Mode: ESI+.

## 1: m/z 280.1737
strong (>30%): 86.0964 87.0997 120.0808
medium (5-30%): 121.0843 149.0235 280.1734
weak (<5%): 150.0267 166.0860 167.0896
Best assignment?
Tentative composition C15H23N2O3+. What was isolated is the M+1 isotope of that ion. It comes off at 4.0 min.

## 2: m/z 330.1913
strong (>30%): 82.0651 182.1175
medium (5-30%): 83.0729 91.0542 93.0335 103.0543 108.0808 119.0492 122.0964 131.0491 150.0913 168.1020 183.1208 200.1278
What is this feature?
Tentative composition C16H28NO6+. It comes off at 4.2 min.

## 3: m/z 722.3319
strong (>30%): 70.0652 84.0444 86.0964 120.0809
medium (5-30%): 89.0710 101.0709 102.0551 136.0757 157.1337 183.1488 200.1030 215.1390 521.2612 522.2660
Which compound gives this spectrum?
C32H48N7O12+; most likely C32H47N7O12 as [M+H]+. No structure assigned. It comes off at 3.9 min.

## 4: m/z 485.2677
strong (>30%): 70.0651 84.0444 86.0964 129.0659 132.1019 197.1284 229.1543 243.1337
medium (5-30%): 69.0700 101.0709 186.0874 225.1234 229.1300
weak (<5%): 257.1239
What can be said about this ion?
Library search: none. Tentative formulas, best first: C24H41N2O6S+, score 0.32. By mass alone: 132.1019 C6H14NO2+, 129.0659 C5H9N2O2+, 86.0964 C5H12N+, 84.0444 C4H6NO+, 70.0651 C4H8N+. It comes off at 3.7 min.

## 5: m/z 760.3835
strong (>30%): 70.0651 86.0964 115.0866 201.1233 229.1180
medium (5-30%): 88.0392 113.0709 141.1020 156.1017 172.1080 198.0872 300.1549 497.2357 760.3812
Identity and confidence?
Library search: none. No formula scored well. By mass alone: 172.1080 C7H14N3O2+, 115.0866 C5H11N2O+, 113.0709 C5H9N2O+, 86.0964 C5H12N+, 70.0651 C4H8N+. It comes off at 3.8 min.

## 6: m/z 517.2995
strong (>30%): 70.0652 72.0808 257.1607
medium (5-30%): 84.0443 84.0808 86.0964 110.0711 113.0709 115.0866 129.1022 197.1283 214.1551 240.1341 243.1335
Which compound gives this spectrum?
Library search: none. No formula scored well. By mass alone: 115.0866 C5H11N2O+, 113.0709 C5H9N2O+, 86.0964 C5H12N+, 72.0808 C4H10N+, 70.0652 C4H8N+. It comes off at 3.5 min.

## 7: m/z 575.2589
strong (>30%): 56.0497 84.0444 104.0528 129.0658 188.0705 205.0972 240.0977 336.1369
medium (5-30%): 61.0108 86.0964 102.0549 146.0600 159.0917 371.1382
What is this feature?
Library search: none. No formula scored well. By mass alone: 159.0917 C10H11N2+, 129.0658 C5H9N2O2+, 102.0549 C4H8NO2+, 84.0444 C4H6NO+, 56.0497 C3H6N+. It comes off at 4.3 min.

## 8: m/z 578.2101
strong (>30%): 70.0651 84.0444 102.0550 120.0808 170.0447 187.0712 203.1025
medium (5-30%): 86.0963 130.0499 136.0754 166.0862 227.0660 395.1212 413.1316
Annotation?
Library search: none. No formula scored well. By mass alone: 170.0447 C7H8NO4+, 120.0808 C8H10N+, 102.0550 C4H8NO2+, 84.0444 C4H6NO+, 70.0651 C4H8N+. It comes off at 3.8 min.

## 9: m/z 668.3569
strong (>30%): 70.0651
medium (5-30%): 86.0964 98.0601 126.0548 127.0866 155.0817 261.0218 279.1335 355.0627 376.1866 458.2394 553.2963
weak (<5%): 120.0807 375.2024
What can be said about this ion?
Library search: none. No formula scored well. By mass alone: 155.0817 C7H11N2O2+, 127.0866 C6H11N2O+, 98.0601 C5H8NO+, 86.0964 C5H12N+, 70.0651 C4H8N+. It comes off at 4.4 min.

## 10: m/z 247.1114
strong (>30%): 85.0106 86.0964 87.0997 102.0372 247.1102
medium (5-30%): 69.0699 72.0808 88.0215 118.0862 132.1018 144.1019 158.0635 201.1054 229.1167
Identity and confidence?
C10H19N2O3S+; most likely C10H18N2O3S as [M+H]+. No structure assigned. Class: Carboxylic acids and derivatives. It comes off at 3.7 min.

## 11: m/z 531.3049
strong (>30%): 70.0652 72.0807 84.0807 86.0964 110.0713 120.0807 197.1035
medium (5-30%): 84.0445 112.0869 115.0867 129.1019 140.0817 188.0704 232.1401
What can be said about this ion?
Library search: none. No formula scored well. By mass alone: 120.0807 C8H10N+, 110.0713 C5H8N3+, 86.0964 C5H12N+, 84.0807 C5H10N+, 70.0652 C4H8N+. It comes off at 3.8 min.

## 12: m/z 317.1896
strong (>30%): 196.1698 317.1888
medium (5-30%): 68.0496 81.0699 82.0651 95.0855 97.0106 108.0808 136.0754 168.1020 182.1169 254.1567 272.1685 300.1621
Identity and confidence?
Tentative composition C15H29N2O3S+. It comes off at 4.6 min.

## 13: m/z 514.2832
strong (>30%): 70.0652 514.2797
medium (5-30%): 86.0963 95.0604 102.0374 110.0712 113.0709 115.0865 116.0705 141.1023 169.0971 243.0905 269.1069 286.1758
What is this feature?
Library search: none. No formula scored well. By mass alone: 169.0971 C8H13N2O2+, 141.1023 C7H13N2O+, 116.0705 C5H10NO2+, 86.0963 C5H12N+, 70.0652 C4H8N+. It comes off at 4.0 min.

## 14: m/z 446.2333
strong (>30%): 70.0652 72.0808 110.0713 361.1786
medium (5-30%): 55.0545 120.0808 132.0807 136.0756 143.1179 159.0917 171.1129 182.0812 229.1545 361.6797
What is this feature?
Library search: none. No formula scored well. By mass alone: 143.1179 C7H15N2O+, 120.0808 C8H10N+, 110.0713 C5H8N3+, 72.0808 C4H10N+, 70.0652 C4H8N+. It comes off at 3.5 min.

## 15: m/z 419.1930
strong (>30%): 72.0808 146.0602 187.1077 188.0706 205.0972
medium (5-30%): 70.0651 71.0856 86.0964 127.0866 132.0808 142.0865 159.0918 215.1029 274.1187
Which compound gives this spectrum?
Tentatively CC(C)C(NC(=O)C(N)CC(=O)O)C(=O)NC(Cc1c[nH]c2ccccc12)C(=O)O or a related isomer (C20H26N4O6, [M+H]+). Class: Polypeptides. It comes off at 4.0 min.
Possible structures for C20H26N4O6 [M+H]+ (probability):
- CC(C)C(NC(=O)C(N)CC(=O)O)C(=O)NC(Cc1c[nH]c2ccccc12)C(=O)O (69%)
- not listed (31%)

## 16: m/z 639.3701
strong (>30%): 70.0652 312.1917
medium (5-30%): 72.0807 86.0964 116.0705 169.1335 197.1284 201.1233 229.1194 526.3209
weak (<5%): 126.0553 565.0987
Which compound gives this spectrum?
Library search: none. Tentative formulas, best first: C28H52N6NaO9+, score 0.12. By mass alone: 169.1335 C9H17N2O+, 116.0705 C5H10NO2+, 86.0964 C5H12N+, 72.0807 C4H10N+, 70.0652 C4H8N+. It comes off at 4.5 min.

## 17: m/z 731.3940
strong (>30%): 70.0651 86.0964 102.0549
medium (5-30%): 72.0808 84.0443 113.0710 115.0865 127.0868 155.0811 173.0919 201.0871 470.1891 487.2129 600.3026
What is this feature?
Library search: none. No formula scored well. By mass alone: 173.0919 C7H13N2O3+, 113.0710 C5H9N2O+, 102.0549 C4H8NO2+, 86.0964 C5H12N+, 70.0651 C4H8N+. It comes off at 4.2 min.

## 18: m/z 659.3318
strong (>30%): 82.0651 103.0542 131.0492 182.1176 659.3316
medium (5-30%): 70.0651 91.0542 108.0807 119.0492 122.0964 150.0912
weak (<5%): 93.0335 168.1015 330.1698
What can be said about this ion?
Tentatively COC(=O)C1C(OC(=O)C2C(c3ccccc3)C(C(=O)OC3CC4CCC(C3C(=O)OC)N4C)C2c2ccccc2)CC2CCC1N2C or a related isomer (C38H46N2O8, [M+H]+). It comes off at 4.3 min.
Possible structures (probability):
- COC(=O)C1C(OC(=O)C2C(c3ccccc3)C(C(=O)OC3CC4CCC(C3C(=O)OC)N4C)C2c2ccccc2)CC2CCC1N2C as [M+H]+ (27%)
- COC(=O)C1C(OC(=O)C2C(C(=O)OC3CC4CCC(C3C(=O)OC)N4C)C(c3ccccc3)C2c2ccccc2)CC2CCC1N2C as [M+H]+ (24%)
- Methylecgonine cinnamate, COC(=O)C1C(OC(=O)C=Cc2ccccc2)CC2CCC1N2C as [2M+H]+ (15%)
- not listed (34%)

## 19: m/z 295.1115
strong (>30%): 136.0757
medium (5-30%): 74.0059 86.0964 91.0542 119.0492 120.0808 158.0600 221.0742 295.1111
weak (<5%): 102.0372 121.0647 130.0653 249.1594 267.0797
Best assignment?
Tentative composition C14H19N2O3S+. It comes off at 3.3 min.

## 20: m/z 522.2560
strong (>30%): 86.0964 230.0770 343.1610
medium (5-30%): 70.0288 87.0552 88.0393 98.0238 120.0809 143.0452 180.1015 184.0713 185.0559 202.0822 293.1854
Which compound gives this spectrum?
Tentative composition C24H36N5O8+. It comes off at 4.5 min.

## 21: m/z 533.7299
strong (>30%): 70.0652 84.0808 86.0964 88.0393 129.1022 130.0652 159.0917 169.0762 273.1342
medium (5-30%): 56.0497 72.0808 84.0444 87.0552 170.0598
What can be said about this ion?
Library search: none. No formula scored well. By mass alone: 130.0652 C9H8N+, 129.1022 C6H13N2O+, 88.0393 C3H6NO2+, 86.0964 C5H12N+, 84.0808 C5H10N+. It comes off at 3.7 min.

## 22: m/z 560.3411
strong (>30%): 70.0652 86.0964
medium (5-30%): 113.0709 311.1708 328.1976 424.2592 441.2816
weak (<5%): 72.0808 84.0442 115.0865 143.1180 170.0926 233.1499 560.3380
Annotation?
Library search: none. No formula scored well. By mass alone: 113.0709 C5H9N2O+, 86.0964 C5H12N+, 70.0652 C4H8N+. It comes off at 3.8 min.

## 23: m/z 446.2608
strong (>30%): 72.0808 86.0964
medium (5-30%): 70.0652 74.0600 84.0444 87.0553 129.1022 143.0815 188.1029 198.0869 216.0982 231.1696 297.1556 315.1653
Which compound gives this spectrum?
Tentative composition C19H36N5O7+. It comes off at 3.7 min.

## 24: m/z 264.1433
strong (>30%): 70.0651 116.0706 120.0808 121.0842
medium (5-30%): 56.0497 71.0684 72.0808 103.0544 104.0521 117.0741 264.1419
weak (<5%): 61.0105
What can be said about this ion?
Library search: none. No formula scored well. By mass alone: 120.0808 C8H10N+, 116.0706 C5H10NO2+, 103.0544 C8H7+, 72.0808 C4H10N+, 70.0651 C4H8N+. It comes off at 3.6 min.

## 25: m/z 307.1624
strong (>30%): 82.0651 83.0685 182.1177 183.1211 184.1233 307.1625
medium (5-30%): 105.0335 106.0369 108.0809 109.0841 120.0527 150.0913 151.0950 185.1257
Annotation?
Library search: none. No formula scored well. By mass alone: 150.0913 C9H12NO+, 108.0809 C7H10N+, 82.0651 C5H8N+. It comes off at 4.3 min.

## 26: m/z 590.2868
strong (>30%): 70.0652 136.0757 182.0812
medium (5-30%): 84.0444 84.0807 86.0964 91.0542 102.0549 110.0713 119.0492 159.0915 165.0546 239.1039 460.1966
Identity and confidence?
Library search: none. No formula scored well. By mass alone: 136.0757 C8H10NO+, 110.0713 C5H8N3+, 86.0964 C5H12N+, 84.0444 C4H6NO+, 70.0652 C4H8N+. It comes off at 3.9 min.

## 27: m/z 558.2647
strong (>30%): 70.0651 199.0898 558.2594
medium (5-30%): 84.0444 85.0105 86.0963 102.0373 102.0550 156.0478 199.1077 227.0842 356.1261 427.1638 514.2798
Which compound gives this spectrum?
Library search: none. No formula scored well. By mass alone: 102.0550 C4H8NO2+, 86.0963 C5H12N+, 84.0444 C4H6NO+, 70.0651 C4H8N+. It comes off at 4.1 min.

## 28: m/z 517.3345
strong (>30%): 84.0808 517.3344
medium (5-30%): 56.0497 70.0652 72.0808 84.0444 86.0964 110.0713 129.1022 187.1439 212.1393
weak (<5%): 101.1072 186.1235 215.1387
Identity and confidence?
Tentative composition C23H45N6O7+. It comes off at 3.3 min.

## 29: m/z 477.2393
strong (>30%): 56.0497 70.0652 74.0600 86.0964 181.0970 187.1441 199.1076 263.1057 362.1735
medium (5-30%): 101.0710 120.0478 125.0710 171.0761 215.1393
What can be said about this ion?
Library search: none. Tentative formulas, best first: C28H33N2O5+, score 0.18. By mass alone: 125.0710 C6H9N2O+, 86.0964 C5H12N+, 74.0600 C3H8NO+, 70.0652 C4H8N+, 56.0497 C3H6N+. It comes off at 3.4 min.

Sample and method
Sample origin: Homo sapiens
Mass spectrometer: Q Exactive
Treatment: before Trikafta
Clinical group: cystic fibrosis
Project: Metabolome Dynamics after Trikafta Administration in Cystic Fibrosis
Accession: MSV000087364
